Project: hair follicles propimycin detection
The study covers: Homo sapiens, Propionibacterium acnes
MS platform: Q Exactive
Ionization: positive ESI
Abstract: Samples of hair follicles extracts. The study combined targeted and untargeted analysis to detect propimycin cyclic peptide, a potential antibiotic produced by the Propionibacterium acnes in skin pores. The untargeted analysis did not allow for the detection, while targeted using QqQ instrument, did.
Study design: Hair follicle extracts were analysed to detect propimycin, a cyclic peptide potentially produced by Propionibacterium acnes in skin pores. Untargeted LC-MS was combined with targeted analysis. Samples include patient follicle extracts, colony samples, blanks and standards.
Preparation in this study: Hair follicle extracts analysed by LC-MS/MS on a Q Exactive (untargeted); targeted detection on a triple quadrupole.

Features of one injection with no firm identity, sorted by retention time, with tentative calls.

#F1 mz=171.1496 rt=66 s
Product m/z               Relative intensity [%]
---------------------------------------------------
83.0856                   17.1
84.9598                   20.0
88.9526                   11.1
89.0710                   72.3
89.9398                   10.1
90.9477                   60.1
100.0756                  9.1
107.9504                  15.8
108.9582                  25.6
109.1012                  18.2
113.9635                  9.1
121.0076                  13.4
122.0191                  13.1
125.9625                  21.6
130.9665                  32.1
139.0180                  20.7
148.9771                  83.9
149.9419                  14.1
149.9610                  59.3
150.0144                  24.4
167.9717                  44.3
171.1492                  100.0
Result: Tentative composition C9H19N2O+. Some main peaks are unassigned, so the spectrum may be mixed.

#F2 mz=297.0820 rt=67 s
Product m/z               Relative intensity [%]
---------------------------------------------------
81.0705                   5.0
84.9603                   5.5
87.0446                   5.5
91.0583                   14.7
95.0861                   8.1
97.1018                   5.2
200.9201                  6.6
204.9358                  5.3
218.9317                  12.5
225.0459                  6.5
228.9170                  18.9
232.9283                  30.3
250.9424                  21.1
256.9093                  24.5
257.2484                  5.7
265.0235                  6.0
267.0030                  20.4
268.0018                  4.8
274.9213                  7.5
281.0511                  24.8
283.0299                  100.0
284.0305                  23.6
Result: By mass alone: 95.0861 C7H11+, 87.0446 C4H7O2+, 81.0705 C6H9+.

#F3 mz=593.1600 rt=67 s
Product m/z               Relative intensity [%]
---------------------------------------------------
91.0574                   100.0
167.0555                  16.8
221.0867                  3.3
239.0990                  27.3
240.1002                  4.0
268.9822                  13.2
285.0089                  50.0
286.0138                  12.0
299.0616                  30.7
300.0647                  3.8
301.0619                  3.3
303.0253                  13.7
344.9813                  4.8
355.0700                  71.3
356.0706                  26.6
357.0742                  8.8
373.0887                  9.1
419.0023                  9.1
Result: Likely siloxane background ion. (p = 0.95)

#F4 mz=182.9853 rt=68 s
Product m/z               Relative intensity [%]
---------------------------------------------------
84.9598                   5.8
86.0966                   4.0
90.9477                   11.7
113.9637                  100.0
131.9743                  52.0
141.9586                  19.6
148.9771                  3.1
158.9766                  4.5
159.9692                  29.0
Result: Likely inorganic or metal-containing ion. (p = 0.80)

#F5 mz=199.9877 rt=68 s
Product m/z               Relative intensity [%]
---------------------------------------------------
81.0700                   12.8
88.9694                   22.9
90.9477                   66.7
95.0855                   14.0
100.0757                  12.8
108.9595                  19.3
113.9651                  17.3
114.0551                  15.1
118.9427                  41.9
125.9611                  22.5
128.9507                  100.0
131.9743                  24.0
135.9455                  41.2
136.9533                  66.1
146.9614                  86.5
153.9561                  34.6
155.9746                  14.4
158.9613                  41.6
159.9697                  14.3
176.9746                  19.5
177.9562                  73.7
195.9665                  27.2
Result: Likely inorganic or metal-containing ion. (p = 0.80)

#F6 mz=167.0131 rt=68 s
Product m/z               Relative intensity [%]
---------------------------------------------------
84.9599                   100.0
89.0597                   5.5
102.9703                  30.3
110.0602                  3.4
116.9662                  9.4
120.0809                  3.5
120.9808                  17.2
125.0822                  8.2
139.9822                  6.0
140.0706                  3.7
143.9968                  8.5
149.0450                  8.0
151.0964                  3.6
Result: Likely inorganic or metal-containing ion. (p = 0.80)

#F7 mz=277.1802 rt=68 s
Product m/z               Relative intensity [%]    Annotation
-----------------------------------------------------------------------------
80.9484                   4.6
95.0861                   3.0
149.0234                  100.0                     C8H5O3+
157.0509                  3.8
161.0979                  5.2
179.1083                  8.2
197.8934                  9.7
213.9237                  17.8
215.9038                  9.1
221.1194                  5.0
231.9353                  3.3
235.1693                  52.7                      C15H23O2+
236.1746                  3.7
237.9092                  20.4
253.8842                  15.8
261.1870                  5.3
277.1795                  59.0                      precursor
Result: Tentative composition C17H25O3+. (p = 0.81)

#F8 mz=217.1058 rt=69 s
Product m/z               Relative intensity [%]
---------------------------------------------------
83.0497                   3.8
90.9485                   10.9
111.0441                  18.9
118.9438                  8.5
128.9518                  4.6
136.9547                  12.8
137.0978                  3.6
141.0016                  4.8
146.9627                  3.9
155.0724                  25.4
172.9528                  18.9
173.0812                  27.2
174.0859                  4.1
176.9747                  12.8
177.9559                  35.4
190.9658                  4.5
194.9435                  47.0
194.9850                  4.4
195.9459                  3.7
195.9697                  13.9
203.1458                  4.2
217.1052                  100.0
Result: By mass alone: 83.0497 C5H7O+.

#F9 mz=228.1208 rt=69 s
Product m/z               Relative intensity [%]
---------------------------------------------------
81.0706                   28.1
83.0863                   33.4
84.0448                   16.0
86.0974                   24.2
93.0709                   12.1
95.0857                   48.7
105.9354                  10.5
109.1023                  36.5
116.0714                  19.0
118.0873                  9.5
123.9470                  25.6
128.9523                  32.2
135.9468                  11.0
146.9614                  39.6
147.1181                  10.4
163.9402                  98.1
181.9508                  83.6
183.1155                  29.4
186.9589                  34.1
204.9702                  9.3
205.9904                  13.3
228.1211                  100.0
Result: The ion is C9H19NNaO4+. This ion alone may not settle the call.

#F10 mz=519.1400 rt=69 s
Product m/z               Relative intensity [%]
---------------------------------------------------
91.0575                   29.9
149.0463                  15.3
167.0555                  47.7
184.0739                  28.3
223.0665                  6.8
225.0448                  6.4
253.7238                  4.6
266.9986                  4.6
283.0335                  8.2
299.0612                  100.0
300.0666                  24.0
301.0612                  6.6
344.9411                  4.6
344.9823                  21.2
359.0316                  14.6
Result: Likely siloxane background ion. (p = 0.95)

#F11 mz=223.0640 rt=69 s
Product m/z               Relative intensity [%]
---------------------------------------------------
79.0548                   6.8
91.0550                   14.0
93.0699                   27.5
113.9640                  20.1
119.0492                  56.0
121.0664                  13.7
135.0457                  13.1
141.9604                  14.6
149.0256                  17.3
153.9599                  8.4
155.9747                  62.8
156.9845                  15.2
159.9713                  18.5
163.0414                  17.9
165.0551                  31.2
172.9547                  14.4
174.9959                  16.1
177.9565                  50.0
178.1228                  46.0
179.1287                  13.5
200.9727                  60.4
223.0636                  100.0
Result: By mass alone: 93.0699 C7H9+, 91.0550 C7H7+, 79.0548 C6H7+. Often a marker: 91.0550 (benzyl or tropylium); isomers are possible.

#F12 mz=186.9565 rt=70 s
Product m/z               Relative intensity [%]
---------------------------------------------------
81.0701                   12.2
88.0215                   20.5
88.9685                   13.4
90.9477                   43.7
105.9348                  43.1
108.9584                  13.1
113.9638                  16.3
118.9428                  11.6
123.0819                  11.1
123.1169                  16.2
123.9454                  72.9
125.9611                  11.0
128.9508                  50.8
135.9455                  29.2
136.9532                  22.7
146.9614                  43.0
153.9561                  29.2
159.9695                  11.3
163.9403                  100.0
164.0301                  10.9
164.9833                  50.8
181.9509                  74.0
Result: Likely inorganic or metal-containing ion. (p = 0.80)

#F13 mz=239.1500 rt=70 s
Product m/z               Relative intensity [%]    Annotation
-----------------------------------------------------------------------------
81.0708                   25.7                      C6H9+
83.0865                   25.6                      C6H11+
84.9606                   5.4
89.0598                   100.0                     C4H9O2+
90.0639                   5.5
95.0857                   36.5                      C7H11+
97.1022                   5.9                       C7H13+
105.0338                  31.9                      C7H5O+
105.0707                  5.7                       C8H9+
107.0860                  5.6                       C8H11+
109.1025                  17.5
121.1019                  5.7
133.0860                  42.6                      C6H13O3+
163.0774                  14.9
194.9454                  7.9
195.1257                  8.0
211.9434                  5.9
216.9184                  7.2
217.9624                  8.9
223.0672                  16.9
225.0436                  31.2
233.9260                  5.3
Result: Ion C10H23O6+, likely [M+H]+ of C10H22O6; structure open. This scan alone may not settle the call. (p = 0.70).
Structure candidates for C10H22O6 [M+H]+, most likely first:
- pentaethylene glycol, OCCOCCOCCOCCOCCO, p=0.22
- not listed, p=0.78

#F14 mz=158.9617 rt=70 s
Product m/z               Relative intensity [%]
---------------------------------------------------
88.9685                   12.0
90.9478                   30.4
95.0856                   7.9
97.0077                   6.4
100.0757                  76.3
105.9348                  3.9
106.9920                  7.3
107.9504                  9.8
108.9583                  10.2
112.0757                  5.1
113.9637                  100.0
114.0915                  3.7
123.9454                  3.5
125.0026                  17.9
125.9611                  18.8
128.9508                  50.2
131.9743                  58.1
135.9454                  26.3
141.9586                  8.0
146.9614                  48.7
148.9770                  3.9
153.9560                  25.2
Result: Likely inorganic or metal-containing ion. (p = 0.80)

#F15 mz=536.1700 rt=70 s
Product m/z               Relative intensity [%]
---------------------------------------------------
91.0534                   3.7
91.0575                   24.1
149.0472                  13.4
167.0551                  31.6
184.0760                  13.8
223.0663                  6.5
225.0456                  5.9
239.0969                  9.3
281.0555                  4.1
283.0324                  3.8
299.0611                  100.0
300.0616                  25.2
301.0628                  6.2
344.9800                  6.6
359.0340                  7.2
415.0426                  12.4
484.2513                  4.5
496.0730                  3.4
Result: Likely siloxane background ion. (p = 0.95)

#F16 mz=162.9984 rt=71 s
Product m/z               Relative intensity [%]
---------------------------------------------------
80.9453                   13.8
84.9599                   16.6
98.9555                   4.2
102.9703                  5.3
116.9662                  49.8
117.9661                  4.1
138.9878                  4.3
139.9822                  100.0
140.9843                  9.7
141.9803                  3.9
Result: Likely inorganic or metal-containing ion. (p = 0.80)

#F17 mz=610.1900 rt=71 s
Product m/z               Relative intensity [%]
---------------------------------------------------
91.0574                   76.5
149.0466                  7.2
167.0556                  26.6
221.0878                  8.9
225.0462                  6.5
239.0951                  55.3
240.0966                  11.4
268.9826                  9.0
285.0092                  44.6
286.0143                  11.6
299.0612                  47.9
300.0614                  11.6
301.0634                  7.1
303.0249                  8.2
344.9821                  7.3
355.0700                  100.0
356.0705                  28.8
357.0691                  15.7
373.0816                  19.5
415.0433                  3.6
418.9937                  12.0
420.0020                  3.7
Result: Likely siloxane background ion. (p = 0.95)

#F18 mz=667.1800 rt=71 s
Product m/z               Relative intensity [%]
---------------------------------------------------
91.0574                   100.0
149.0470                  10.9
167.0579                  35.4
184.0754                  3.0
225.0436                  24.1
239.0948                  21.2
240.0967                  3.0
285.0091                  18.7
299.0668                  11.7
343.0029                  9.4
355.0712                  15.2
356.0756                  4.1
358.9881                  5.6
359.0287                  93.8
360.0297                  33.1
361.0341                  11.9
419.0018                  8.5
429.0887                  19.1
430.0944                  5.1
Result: Likely siloxane background ion. (p = 0.95)

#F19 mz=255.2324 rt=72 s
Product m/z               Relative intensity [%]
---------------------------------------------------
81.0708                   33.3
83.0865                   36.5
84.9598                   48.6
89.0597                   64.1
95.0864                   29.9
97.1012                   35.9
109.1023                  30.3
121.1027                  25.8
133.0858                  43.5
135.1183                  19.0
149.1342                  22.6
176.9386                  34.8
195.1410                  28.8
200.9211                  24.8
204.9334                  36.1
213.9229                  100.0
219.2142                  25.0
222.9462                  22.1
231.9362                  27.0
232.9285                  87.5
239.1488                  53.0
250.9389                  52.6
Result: Ion C16H31O2+, likely [M+H]+ of C16H30O2; structure open. Some main peaks are unassigned, so the spectrum may be mixed.

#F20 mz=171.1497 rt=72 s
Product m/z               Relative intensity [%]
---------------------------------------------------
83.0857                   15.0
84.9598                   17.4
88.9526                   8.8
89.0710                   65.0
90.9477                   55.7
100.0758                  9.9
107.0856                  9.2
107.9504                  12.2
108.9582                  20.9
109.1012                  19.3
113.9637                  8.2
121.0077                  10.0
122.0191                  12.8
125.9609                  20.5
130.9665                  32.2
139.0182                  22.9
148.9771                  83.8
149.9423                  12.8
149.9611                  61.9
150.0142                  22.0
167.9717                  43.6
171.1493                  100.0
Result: Tentative composition C9H19N2O+. Some main peaks are unassigned, so the spectrum may be mixed.

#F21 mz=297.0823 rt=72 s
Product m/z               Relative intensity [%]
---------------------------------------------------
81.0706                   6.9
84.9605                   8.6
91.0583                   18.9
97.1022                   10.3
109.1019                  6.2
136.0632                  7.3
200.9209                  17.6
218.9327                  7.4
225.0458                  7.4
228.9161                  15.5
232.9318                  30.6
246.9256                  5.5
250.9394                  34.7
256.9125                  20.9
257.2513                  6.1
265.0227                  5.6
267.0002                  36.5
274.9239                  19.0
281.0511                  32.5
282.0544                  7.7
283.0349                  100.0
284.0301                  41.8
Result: By mass alone: 81.0706 C6H9+.

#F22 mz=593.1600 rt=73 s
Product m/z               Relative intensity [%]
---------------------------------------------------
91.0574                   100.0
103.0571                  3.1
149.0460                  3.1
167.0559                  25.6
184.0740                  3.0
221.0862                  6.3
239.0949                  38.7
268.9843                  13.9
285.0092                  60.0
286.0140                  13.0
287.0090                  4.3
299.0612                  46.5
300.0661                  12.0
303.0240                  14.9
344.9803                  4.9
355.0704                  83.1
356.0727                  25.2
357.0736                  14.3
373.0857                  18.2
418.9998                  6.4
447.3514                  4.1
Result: Likely siloxane background ion. (p = 0.95)
